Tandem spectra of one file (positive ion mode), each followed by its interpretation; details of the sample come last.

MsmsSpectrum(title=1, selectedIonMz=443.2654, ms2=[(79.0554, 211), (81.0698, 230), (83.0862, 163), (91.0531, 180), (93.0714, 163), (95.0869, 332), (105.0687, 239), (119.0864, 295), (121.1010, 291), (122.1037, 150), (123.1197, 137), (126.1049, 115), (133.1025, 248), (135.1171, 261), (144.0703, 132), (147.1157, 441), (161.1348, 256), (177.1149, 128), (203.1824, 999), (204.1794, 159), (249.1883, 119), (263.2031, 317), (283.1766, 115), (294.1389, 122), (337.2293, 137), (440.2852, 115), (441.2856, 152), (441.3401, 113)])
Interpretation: Tentative composition C23H39O8+. A better scan would help confirm this. tR 4.3 min.

MsmsSpectrum(title=2, selectedIonMz=335.2784, ms2=[(81.0326, 120, "C5H5O+"), (81.0704, 82, "C6H9+"), (89.0595, 668), (95.0164, 63), (95.0847, 101, "C7H11+"), (107.0695, 101, "C4H11O3+"), (107.0832, 68), (109.1005, 96, "C8H13+"), (123.0810, 93, "C8H11O+"), (125.0974, 88, "C8H13O+"), (133.0860, 646), (135.1182, 140, "C10H15+"), (145.0985, 68), (147.1205, 112), (149.1320, 101, "C11H17+"), (153.1250, 55), (163.0744, 96), (177.1012, 216), (186.0523, 82), (195.1190, 999), (214.1521, 88), (287.0833, 99), (301.2184, 74), (333.1968, 331), (333.2463, 66), (335.2796, 186, "precursor")])
Interpretation: Composition C18H39O5+; not identified further. Class: Organooxygen compounds. A better scan would help confirm this. tR 4.4 min.

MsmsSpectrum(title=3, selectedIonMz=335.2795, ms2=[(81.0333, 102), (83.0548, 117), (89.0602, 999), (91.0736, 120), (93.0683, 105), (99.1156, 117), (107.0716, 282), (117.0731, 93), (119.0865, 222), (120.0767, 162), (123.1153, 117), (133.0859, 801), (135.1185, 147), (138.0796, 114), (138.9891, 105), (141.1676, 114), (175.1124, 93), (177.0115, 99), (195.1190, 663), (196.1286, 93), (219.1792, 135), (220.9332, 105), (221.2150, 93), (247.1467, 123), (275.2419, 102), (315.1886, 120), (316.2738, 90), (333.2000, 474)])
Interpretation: Tentative composition C18H39O5+. tR 4.4 min.

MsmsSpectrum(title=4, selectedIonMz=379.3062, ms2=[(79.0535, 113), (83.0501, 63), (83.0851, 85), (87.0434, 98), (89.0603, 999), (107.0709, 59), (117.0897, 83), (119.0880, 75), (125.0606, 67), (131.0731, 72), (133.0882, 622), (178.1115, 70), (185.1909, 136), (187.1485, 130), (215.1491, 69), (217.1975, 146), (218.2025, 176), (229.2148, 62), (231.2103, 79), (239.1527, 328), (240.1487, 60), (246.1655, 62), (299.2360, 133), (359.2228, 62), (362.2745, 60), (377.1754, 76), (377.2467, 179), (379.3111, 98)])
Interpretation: Tentative composition C20H43O6+. A better scan would help confirm this. Some main peaks are unassigned, so the spectrum may be mixed. tR 4.4 min.

MsmsSpectrum(title=5, selectedIonMz=439.2302, ms2=[(79.0553, 31, "C6H7+"), (89.0604, 37, "C4H9O2+"), (93.0697, 39, "C7H9+"), (95.0515, 20), (95.0865, 18, "C7H11+"), (107.0859, 52, "C8H11+"), (121.1019, 55, "C9H13+"), (133.0879, 68), (135.1171, 20, "C10H15+"), (141.1662, 22), (177.1136, 56, "C8H17O4+"), (177.1642, 181, "C13H21+"), (178.1710, 18), (229.2112, 32), (259.1682, 21, "C15H24NaO2+"), (273.2506, 15), (283.1765, 23, "C12H27O7+"), (317.2092, 25, "C18H30NaO3+"), (319.1888, 49, "C17H28NaO4+"), (377.2326, 85, "C20H34NaO5+"), (379.2096, 277, "C19H32NaO6+"), (380.2169, 24), (422.3307, 16), (423.3319, 49), (424.3398, 14), (437.1846, 20), (437.2491, 298), (439.2296, 999, "precursor")])
Interpretation: C21H36NaO8+; most likely C21H36O8 as [M+Na]+. No structure assigned. tR 4.4 min.

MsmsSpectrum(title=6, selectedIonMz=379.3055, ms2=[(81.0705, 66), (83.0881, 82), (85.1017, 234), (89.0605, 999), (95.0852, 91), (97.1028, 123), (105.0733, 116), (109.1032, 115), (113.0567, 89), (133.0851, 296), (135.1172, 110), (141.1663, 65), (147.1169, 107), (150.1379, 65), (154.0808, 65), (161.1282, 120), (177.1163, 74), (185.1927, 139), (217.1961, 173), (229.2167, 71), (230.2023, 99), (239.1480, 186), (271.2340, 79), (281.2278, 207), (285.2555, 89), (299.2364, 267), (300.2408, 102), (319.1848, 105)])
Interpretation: Tentative composition C20H43O6+. tR 4.4 min.

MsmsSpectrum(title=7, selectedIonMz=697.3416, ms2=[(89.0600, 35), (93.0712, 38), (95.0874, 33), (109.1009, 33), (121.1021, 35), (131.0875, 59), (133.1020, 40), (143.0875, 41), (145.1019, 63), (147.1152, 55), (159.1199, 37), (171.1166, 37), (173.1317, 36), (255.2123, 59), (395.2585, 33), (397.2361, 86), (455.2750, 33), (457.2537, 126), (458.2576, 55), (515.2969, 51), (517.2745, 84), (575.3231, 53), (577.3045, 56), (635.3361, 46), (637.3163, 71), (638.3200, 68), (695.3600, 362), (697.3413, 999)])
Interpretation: By mass alone: 145.1019 C11H13+, 133.1020 C10H13+, 121.1021 C9H13+, 109.1009 C8H13+, 93.0712 C7H9+, 89.0600 C4H9O2+. tR 4.4 min.

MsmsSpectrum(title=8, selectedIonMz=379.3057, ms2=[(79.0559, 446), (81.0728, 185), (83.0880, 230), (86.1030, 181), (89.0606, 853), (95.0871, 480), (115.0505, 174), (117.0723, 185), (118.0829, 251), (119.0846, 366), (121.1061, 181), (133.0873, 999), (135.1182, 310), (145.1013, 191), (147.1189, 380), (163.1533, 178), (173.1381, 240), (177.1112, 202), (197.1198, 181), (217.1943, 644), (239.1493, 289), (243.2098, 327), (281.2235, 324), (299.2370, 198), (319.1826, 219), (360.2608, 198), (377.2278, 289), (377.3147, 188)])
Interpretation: Tentative composition C20H43O6+. A better scan would help confirm this. Some main peaks are unassigned, so the spectrum may be mixed. tR 4.5 min.

MsmsSpectrum(title=9, selectedIonMz=327.2532, ms2=[(79.0551, 376, "C6H7+"), (81.0714, 857), (82.0750, 85), (83.0846, 92, "C6H11+"), (91.0544, 166, "C7H7+"), (93.0704, 407, "C7H9+"), (95.0503, 114, "C6H7O+"), (95.0858, 999, "C7H11+"), (96.0907, 99), (98.9814, 80), (103.0419, 102), (105.0689, 93), (107.0866, 253, "C8H11+"), (109.1006, 268, "C8H13+"), (110.1052, 76), (119.0627, 67), (121.1011, 481, "C9H13+"), (122.0991, 90), (123.1179, 80, "C9H15+"), (133.0999, 95), (134.1058, 140), (135.1180, 424, "C10H15+"), (137.1331, 97, "C10H17+"), (149.1355, 67), (249.2187, 100), (249.3076, 78), (291.2296, 102), (309.2386, 83)])
Interpretation: C19H35O4+; most likely C19H34O4 as [M+H]+. No structure assigned. Class: Fatty Acyls. tR 4.5 min.
Possible structures for C19H34O4 [M+H]+ (probability): Avocadyne Acetate, C#CCCCCCCCCCCCC(O)CC(O)COC(C)=O, p=30%; 1,2-dihydroxyheptadec-16-yn-4-yl acetate, C#CCCCCCCCCCCCC(CC(O)CO)OC(C)=O, p=5%; other, p=65%

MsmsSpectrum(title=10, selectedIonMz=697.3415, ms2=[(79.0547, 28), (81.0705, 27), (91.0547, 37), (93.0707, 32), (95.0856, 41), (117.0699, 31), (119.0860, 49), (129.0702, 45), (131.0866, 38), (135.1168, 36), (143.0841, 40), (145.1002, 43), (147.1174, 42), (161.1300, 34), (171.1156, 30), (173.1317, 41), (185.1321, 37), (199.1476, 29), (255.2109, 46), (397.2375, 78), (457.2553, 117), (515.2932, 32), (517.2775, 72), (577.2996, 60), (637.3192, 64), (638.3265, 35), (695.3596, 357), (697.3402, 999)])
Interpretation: Precursor loses C2H4O2 to 637.3192, C6H12O6 to 517.2775. By mass alone: 147.1174 C11H15+, 135.1168 C10H15+, 131.0866 C10H11+, 129.0702 C10H9+, 119.0860 C9H11+, 117.0699 C9H9+, 95.0856 C7H11+, 93.0707 C7H9+, 91.0547 C7H7+, 81.0705 C6H9+, 79.0547 C6H7+. tR 4.5 min.

MsmsSpectrum(title=11, selectedIonMz=309.2423, ms2=[(79.0532, 192), (81.0336, 561, "C5H5O+"), (81.0709, 854, "C6H9+"), (83.0852, 187, "C6H11+"), (89.0599, 433), (91.0541, 130, "C7H7+"), (93.0687, 497), (95.0856, 999, "C7H11+"), (97.1005, 115, "C7H13+"), (107.0863, 255, "C8H11+"), (109.0984, 257), (119.0872, 225), (121.1035, 455), (123.1168, 464, "C9H15+"), (133.0845, 233), (135.1168, 578, "C10H15+"), (139.1107, 115), (149.1351, 295), (151.0960, 398), (192.1822, 73), (233.2265, 95, "C17H29+"), (249.2151, 99), (267.2330, 88, "C17H31O2+"), (291.2010, 95), (291.2552, 346), (292.2315, 110), (293.2086, 192), (293.2485, 117)])
Interpretation: Composition C19H33O3+; not identified further. A better scan would help confirm this. tR 4.5 min.

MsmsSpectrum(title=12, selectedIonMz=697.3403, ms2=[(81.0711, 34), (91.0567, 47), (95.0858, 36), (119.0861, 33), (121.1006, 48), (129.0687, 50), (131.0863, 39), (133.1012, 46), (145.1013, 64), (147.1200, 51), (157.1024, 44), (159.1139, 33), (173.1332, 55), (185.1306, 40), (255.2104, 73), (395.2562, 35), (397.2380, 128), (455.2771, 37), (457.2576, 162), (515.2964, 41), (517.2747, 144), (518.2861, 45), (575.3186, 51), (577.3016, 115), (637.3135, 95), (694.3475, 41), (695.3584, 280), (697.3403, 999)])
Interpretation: Precursor loses C6H12O6 to 517.2747. By mass alone: 173.1332 C13H17+, 157.1024 C12H13+, 145.1013 C11H13+, 133.1012 C10H13+, 131.0863 C10H11+, 119.0861 C9H11+, 95.0858 C7H11+, 81.0711 C6H9+. tR 4.5 min.

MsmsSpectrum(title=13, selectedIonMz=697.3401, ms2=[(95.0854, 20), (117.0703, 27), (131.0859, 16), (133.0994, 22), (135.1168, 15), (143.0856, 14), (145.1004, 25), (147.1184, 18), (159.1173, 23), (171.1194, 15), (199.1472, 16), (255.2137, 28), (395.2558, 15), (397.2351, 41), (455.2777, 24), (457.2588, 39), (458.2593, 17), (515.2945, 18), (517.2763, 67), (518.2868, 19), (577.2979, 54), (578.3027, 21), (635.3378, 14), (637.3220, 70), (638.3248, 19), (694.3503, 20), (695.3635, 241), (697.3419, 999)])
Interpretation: Precursor loses C2H4O2 to 637.3220, C6H12O6 to 517.2763. By mass alone: 159.1173 C12H15+, 147.1184 C11H15+, 143.0856 C11H11+, 135.1168 C10H15+, 131.0859 C10H11+, 117.0703 C9H9+, 95.0854 C7H11+. tR 4.5 min.

MsmsSpectrum(title=14, selectedIonMz=433.2563, ms2=[(81.0348, 68, "C5H5O+"), (81.0706, 38), (93.0694, 59, "C7H9+"), (106.0499, 116), (116.0370, 78), (121.1014, 53, "C9H13+"), (123.1146, 40), (145.0607, 121), (177.1620, 42), (183.1209, 40), (243.1331, 82), (251.2364, 79), (280.2661, 67), (281.2751, 40), (298.2709, 74), (304.1732, 42), (317.1658, 42), (326.2685, 126), (331.2256, 42), (345.1662, 999, "C18H26NaO5+"), (346.1694, 185), (347.1693, 52), (395.3087, 65), (414.2987, 59), (415.2449, 56, "C23H36NaO5+"), (430.3687, 99), (431.3670, 106), (433.2533, 160, "precursor")])
Interpretation: Tentative composition C23H38NaO6+. tR 4.5 min.

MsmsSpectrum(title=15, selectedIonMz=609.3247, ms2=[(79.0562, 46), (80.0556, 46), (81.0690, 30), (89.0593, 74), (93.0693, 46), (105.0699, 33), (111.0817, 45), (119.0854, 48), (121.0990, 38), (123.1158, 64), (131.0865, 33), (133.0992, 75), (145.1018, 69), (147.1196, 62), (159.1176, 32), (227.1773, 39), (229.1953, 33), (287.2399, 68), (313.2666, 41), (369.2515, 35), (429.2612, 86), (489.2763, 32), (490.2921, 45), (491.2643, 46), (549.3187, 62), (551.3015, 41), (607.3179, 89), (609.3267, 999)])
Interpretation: Precursor loses C6H12O6 to 429.2612. By mass alone: 159.1176 C12H15+, 145.1018 C11H13+, 131.0865 C10H11+, 119.0854 C9H11+, 111.0817 C7H11O+, 105.0699 C8H9+, 89.0593 C4H9O2+. Commonly read as 89.0593 (polyethylene glycol unit), though other structures fit. tR 4.5 min.

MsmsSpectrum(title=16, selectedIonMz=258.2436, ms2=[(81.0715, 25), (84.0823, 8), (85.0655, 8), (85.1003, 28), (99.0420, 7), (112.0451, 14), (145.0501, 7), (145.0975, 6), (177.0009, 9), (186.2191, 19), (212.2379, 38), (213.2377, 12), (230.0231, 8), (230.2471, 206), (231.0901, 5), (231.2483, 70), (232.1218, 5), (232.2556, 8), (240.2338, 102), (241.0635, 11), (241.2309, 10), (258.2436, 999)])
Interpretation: Precursor loses H2O to 240.2338, CH2O2 to 212.2379. By mass alone: 85.1003 C6H13+. tR 4.5 min.

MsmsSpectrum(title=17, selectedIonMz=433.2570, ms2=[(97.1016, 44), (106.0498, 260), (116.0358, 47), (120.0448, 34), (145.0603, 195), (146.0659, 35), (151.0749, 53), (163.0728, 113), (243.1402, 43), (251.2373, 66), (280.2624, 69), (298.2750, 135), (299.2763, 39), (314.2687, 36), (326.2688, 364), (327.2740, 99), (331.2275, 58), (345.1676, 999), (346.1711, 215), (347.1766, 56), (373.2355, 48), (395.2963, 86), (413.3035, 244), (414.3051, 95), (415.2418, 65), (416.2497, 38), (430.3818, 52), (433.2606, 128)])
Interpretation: By mass alone: 145.0603 C5H9N2O3+, 106.0498 C3H8NO3+. tR 4.5 min.

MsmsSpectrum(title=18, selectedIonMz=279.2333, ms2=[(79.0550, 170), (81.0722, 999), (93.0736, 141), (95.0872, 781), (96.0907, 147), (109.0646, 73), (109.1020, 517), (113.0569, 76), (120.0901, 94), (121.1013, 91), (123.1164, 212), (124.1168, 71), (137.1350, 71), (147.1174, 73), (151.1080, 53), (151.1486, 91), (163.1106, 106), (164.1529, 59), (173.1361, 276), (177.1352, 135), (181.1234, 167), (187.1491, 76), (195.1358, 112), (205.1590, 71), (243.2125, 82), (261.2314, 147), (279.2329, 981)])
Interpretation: Composition C18H31O2+; not identified further. A better scan would help confirm this. Some main peaks are unassigned, so the spectrum may be mixed. tR 4.6 min.

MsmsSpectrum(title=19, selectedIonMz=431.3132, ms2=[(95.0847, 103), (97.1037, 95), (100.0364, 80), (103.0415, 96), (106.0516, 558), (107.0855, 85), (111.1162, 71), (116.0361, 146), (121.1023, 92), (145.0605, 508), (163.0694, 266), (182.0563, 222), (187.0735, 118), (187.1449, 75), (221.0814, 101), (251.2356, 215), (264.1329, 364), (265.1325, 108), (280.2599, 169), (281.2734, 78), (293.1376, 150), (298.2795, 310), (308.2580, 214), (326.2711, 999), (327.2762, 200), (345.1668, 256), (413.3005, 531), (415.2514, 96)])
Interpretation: By mass alone: 145.0605 C5H9N2O3+, 121.1023 C9H13+, 111.1162 C8H15+, 107.0855 C8H11+. tR 4.6 min.

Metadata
Organism or sample type: Homo sapiens
Instrument: maXis
Preparation in this study: Fecal extracts analysed by untargeted LC-MS/MS on a Bruker maXis qTOF mass spectrometer.
Method: maXis qTOF LC-MS/MS
Plant types per week: fewer than 5
Material: feces
Project: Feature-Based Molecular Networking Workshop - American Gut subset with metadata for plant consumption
Tags: AMG, workshop, feature-based molecular networking
Repository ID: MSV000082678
